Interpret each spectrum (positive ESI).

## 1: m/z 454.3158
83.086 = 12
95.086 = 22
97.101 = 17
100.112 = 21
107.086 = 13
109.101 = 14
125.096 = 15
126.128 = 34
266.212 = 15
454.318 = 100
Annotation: Best ion formula, uncertain: C25H44NO6+. (p = 0.77). tR 338 s.
Peaks:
83.086 C6H11+
95.086 C7H11+
97.101 C7H13+
100.112 C6H14N+
107.086 C8H11+
109.101 C8H13+
125.096 C8H13O+
126.128 C8H16N+
266.212 C16H28NO2+
454.318 C25H44NO6+ (precursor)

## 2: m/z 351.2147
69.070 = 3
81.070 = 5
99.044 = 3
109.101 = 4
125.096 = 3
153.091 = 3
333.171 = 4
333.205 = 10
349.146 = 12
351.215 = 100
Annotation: Best ion formula, uncertain: C20H31O5+. A better scan would help confirm this. (p = 0.70). tR 339 s.
Peaks:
69.070 C5H9+
81.070 C6H9+
99.044 C5H7O2+
109.101 C8H13+
125.096 C8H13O+
153.091 C9H13O2+
333.205 C20H29O4+
351.215 C20H31O5+ (precursor)

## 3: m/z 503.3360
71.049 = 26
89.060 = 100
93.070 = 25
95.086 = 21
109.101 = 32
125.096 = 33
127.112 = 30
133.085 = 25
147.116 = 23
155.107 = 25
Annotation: Best ion formula, uncertain: C30H47O6+. (p = 0.84). tR 339 s.
Peaks:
71.049 C4H7O+
93.070 C7H9+
95.086 C7H11+
109.101 C8H13+
125.096 C8H13O+
127.112 C8H15O+
147.116 C11H15+
155.107 C9H15O2+

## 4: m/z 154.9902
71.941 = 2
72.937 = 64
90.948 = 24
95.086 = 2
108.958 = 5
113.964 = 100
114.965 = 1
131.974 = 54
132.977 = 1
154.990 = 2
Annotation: Likely inorganic or metal-containing ion. (p = 0.80). tR 342 s.

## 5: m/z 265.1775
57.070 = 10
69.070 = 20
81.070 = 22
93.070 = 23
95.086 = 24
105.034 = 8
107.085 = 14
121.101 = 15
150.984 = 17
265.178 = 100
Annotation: Best ion formula, uncertain: C14H26NaO3+. Another ion of the same compound would help confirm this. (p = 0.72). tR 343 s.
Peaks:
57.070 C4H9+
69.070 C5H9+
81.070 C6H9+
93.070 C7H9+
95.086 C7H11+
107.085 C8H11+
121.101 C9H13+
265.178 C14H26NaO3+ (precursor)

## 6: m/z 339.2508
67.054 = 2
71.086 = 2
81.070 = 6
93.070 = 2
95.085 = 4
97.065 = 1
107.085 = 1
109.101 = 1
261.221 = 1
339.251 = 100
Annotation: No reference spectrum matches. Ranked ion formulas (unconfirmed): C18H36NaO4+ (score 0.10, explains 77%). Small ions: 109.101 C8H13+, 107.085 C8H11+, 97.065 C6H9O+, 95.085 C7H11+, 93.070 C7H9+, 81.070 C6H9+, 71.086 C5H11+, 67.054 C5H7+. tR 343 s.

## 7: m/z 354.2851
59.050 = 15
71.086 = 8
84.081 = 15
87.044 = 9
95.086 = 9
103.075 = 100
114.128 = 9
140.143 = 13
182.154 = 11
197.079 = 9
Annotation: C17H40NO6+; most likely C17H36O6 as [M+NH4]+. No structure assigned. A better scan would help confirm this. (p = 0.75). tR 344 s.
Chance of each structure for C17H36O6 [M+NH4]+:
CCCCOCCOCCOCOCCOCCOCCCC, p=0.30
something else, p=0.70
Peaks:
59.050 C3H7O+
71.086 C5H11+
87.044 C4H7O2+
95.086 C7H11+
103.075 C5H11O2+
182.154 C11H20NO+

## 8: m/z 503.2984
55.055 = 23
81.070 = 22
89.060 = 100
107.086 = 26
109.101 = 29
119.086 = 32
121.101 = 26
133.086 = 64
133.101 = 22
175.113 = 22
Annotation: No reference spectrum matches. Ranked ion formulas (unconfirmed): C29H43O7+ (score 0.16, explains 87%). Small ions: 133.101 C10H13+, 133.086 C6H13O3+, 121.101 C9H13+, 119.086 C9H11+, 109.101 C8H13+, 107.086 C8H11+, 89.060 C4H9O2+, 81.070 C6H9+, 55.055 C4H7+. Often a marker: 133.086 (polyethylene glycol unit), 89.060 (polyethylene glycol unit); isomers are possible. tR 344 s.

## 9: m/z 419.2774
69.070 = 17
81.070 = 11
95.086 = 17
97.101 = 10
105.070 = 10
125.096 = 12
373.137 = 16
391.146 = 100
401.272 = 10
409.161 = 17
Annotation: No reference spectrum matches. No confident formula. Small ions: 125.096 C8H13O+, 105.070 C8H9+, 97.101 C7H13+, 95.086 C7H11+, 81.070 C6H9+, 69.070 C5H9+. tR 345 s.

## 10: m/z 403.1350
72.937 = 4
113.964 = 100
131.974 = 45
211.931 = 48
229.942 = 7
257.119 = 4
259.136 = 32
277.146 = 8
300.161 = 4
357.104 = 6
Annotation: Reads as iron adduct ion (FeC16H31N2O4S+). (p = 0.83). tR 345 s.

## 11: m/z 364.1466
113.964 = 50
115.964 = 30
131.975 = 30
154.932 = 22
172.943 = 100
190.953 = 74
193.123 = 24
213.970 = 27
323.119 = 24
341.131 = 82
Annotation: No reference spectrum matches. No confident formula. tR 345 s.

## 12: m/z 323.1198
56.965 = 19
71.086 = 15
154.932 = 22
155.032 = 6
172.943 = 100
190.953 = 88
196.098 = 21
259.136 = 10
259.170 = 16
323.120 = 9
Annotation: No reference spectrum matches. No confident formula. Small ions: 71.086 C5H11+. tR 346 s.

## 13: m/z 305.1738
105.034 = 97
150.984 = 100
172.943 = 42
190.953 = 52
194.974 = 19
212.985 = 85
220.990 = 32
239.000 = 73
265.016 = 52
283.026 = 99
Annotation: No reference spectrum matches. No confident formula. tR 347 s.

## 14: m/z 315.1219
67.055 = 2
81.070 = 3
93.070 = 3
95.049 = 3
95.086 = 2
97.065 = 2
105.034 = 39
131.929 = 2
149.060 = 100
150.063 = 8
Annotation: Tentatively Diethylene glycol dibenzoate, O=C(OCCOCCOC(=O)c1ccccc1)c1ccccc1 (C18H18O5, [M+H]+). (p = 0.59). tR 347 s.
Chance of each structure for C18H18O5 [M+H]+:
Diethylene glycol dibenzoate, O=C(OCCOCCOC(=O)c1ccccc1)c1ccccc1, p=0.59
something else, p=0.41
Peaks:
105.034 C7H5O+
149.060 C9H9O2+

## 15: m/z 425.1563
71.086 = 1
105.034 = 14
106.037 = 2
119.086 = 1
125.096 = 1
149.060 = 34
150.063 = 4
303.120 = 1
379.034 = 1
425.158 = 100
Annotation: Tentatively 2-[2-[2-(2-benzoyloxyethoxy)ethoxy]ethoxy]ethyl benzoate, O=C(OCCOCCOCCOCCOC(=O)c1ccccc1)c1ccccc1 (C22H26O7, [M+Na]+). (p = 0.55). tR 348 s.
Chance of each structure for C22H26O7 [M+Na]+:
2-[2-[2-(2-benzoyloxyethoxy)ethoxy]ethoxy]ethyl benzoate, O=C(OCCOCCOCCOCCOC(=O)c1ccccc1)c1ccccc1, p=0.55
something else, p=0.45
Peaks:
105.034 C7H5O+
149.060 C9H9O2+
425.158 C22H26NaO7+ (precursor)

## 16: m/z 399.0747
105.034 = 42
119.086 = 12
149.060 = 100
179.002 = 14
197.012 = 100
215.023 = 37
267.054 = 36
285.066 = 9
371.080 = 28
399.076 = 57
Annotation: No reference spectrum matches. No confident formula. Mass differences fit CO to 371.080. Small ions: 119.086 C9H11+. tR 348 s.

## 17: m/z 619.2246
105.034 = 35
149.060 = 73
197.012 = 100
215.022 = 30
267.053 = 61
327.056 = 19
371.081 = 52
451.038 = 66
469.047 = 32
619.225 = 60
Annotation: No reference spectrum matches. No confident formula. tR 348 s.

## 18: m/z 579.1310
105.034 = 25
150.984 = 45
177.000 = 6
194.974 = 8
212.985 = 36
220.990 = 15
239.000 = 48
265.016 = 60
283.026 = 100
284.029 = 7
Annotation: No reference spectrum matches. Ranked ion formulas (unconfirmed): C30H27O10S+ (score 0.56, explains 98%). Top candidate: [M+H]+ of C30H26O10S. Under C30H27O10S+: assigned ions: 283.026 C12H11O6S+, 265.016 C12H9O5S+, 239.000 C10H7O5S+, 212.985 C8H5O5S+, 177.000 C9H5O2S+, 105.034 C7H5O+. tR 349 s.

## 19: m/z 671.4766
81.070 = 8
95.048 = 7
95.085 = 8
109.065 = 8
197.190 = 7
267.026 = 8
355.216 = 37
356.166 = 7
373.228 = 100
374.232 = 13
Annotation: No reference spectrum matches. No confident formula. Small ions: 109.065 C7H9O+, 95.085 C7H11+, 81.070 C6H9+. tR 352 s.

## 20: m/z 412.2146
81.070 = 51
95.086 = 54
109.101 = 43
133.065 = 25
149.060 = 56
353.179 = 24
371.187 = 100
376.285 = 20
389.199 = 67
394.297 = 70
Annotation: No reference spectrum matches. No confident formula. Small ions: 109.101 C8H13+, 95.086 C7H11+, 81.070 C6H9+. tR 353 s.

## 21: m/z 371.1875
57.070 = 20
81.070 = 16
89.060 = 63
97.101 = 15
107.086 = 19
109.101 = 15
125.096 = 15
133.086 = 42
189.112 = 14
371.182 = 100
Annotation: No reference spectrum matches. No confident formula. Small ions: 133.086 C6H13O3+, 125.096 C8H13O+, 109.101 C8H13+, 107.086 C8H11+, 97.101 C7H13+, 89.060 C4H9O2+, 81.070 C6H9+, 57.070 C4H9+. Often a marker: 133.086 (polyethylene glycol unit), 89.060 (polyethylene glycol unit); isomers are possible. tR 353 s.

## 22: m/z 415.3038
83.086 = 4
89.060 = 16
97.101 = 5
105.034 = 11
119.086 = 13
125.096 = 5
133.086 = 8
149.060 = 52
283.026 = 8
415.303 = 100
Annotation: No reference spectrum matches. Ranked ion formulas (unconfirmed): C23H43O6+ (score 0.25, explains 84%). Small ions: 133.086 C6H13O3+, 125.096 C8H13O+, 119.086 C9H11+, 97.101 C7H13+, 89.060 C4H9O2+, 83.086 C6H11+. Often a marker: 133.086 (polyethylene glycol unit), 89.060 (polyethylene glycol unit); isomers are possible. tR 354 s.

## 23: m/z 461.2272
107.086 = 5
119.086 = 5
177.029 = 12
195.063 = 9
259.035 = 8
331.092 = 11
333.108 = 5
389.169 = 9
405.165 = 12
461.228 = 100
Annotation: Best ion formula, uncertain: C20H39NaO8P+. Another ion of the same compound would help confirm this. (p = 0.70). tR 354 s.
Peaks:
107.086 C8H11+
119.086 C9H11+
177.029 C4H11NaO4P+
195.063 C8H12NaO4+
259.035 C8H13NaO6P+
331.092 C12H21NaO7P+
333.108 C12H23NaO7P+
405.165 C16H31NaO8P+
461.228 C20H39NaO8P+ (precursor)

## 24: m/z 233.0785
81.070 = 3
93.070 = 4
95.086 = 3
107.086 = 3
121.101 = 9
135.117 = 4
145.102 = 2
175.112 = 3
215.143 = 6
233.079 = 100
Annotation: C11H14NaO4+; most likely C11H14O4 as [M+Na]+. No structure assigned. (p = 0.89). tR 355 s.
Peaks:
81.070 C6H9+
93.070 C7H9+
95.086 C7H11+
107.086 C8H11+
121.101 C9H13+
233.079 C11H14NaO4+ (precursor)

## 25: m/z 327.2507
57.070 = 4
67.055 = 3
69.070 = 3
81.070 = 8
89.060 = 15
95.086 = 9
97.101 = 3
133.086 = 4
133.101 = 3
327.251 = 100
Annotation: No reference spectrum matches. No confident formula. Small ions: 133.086 C6H13O3+, 97.101 C7H13+, 95.086 C7H11+, 89.060 C4H9O2+, 81.070 C6H9+, 69.070 C5H9+, 67.055 C5H7+, 57.070 C4H9+. Often a marker: 133.086 (polyethylene glycol unit), 89.060 (polyethylene glycol unit); isomers are possible. tR 355 s.

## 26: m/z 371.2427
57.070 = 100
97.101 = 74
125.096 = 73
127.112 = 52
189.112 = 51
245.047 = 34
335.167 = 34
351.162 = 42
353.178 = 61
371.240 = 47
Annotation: Best ion formula, uncertain: C20H35O6+. (p = 0.88). tR 357 s.
Peaks:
57.070 C4H9+
97.101 C7H13+
125.096 C8H13O+
127.112 C8H15O+
189.112 C9H17O4+
371.240 C20H35O6+ (precursor)

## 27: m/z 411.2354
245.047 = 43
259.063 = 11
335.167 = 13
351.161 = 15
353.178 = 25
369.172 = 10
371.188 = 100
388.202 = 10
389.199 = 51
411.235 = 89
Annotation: Best ion formula, uncertain: C20H36NaO7+. A better scan would help confirm this. Much of the strong signal is not assigned to this ion. tR 357 s.

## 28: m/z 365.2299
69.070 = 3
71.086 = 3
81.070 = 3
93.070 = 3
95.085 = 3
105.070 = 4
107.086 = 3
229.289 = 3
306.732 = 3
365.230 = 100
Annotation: Best ion formula, uncertain: C19H34NaO5+. Another ion of the same compound would help confirm this. (p = 0.70). tR 359 s.
Peaks:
69.070 C5H9+
71.086 C5H11+
81.070 C6H9+
93.070 C7H9+
95.085 C7H11+
105.070 C8H9+
107.086 C8H11+
365.230 C19H34NaO5+ (precursor)

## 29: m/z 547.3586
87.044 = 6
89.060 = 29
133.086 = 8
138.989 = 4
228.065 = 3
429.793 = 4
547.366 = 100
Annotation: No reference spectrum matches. Ranked ion formulas (unconfirmed): C27H51N2O9+ (score 0.34, explains 76%). Small ions: 133.086 C6H13O3+, 89.060 C4H9O2+, 87.044 C4H7O2+. Often a marker: 133.086 (polyethylene glycol unit), 89.060 (polyethylene glycol unit); isomers are possible. tR 361 s.

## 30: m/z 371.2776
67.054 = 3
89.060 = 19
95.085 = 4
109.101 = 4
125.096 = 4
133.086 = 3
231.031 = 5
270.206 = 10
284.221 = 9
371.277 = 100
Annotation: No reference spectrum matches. No confident formula. Small ions: 133.086 C6H13O3+, 125.096 C8H13O+, 109.101 C8H13+, 95.085 C7H11+, 89.060 C4H9O2+, 67.054 C5H7+. Often a marker: 133.086 (polyethylene glycol unit), 89.060 (polyethylene glycol unit); isomers are possible. tR 362 s.

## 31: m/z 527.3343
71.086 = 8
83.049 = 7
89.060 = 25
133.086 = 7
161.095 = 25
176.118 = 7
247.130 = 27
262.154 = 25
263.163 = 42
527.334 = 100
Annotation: Best ion formula, uncertain: C30H48NaO6+. Another ion of the same compound would help confirm this. (p = 0.68). tR 362 s.
Peaks:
71.086 C5H11+
83.049 C5H7O+
161.095 C9H14NaO+
247.130 C13H20NaO3+
527.334 C30H48NaO6+ (precursor)

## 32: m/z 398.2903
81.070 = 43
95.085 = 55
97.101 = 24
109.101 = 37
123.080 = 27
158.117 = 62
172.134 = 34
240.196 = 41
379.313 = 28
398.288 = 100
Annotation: Best ion formula, uncertain: C22H40NO5+. (p = 0.87). tR 362 s.
Peaks:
81.070 C6H9+
95.085 C7H11+
97.101 C7H13+
109.101 C8H13+
123.080 C8H11O+
158.117 C8H16NO2+
172.134 C9H18NO2+
240.196 C14H26NO2+
398.288 C22H40NO5+ (precursor)

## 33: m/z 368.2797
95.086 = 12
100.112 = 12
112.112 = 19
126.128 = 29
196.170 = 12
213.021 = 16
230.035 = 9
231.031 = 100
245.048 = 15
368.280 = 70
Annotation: Best ion formula, uncertain: C21H38NO4+. Another ion of the same compound would help confirm this. tR 363 s.

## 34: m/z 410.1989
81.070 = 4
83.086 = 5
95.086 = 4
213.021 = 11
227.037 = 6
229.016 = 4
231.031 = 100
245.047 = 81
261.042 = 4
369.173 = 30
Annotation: Best ion formula, uncertain: C24H29ClN3O+. (p = 0.60). tR 364 s.
Peaks:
83.086 C6H11+
95.086 C7H11+
213.021 C12H6ClN2+
227.037 C13H8ClN2+
231.031 C12H8ClN2O+
245.047 C13H10ClN2O+
369.173 C22H26ClN2O+

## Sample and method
Acquired on: Q Exactive
Study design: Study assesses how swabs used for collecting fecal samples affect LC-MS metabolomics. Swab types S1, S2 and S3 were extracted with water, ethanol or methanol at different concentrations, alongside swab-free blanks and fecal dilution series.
Run type: blank
Method: C18 RP-UHPLC Q Exactive positive
Data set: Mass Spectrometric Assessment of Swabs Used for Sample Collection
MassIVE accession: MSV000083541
